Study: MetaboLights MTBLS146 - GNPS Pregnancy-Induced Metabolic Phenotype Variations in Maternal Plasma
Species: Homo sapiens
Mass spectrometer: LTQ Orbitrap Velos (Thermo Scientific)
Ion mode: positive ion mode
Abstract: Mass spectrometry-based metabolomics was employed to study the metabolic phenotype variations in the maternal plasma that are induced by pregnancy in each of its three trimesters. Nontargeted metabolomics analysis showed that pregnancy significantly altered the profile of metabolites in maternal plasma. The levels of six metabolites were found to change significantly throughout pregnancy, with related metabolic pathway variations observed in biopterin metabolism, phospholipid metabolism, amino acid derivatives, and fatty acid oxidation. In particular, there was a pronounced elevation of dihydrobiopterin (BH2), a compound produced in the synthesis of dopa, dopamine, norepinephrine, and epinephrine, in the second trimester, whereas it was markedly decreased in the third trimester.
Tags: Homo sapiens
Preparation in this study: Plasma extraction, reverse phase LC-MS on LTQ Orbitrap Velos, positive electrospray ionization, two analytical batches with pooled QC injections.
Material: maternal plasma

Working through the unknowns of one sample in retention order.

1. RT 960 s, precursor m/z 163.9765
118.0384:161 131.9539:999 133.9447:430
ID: Likely inorganic or metal-containing ion. Confidence 0.80.

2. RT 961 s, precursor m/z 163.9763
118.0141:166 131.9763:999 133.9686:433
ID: Likely inorganic or metal-containing ion. This scan alone may not settle the call. Confidence 0.78.

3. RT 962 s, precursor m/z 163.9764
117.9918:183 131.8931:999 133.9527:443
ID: Likely inorganic or metal-containing ion. Confidence 0.80.
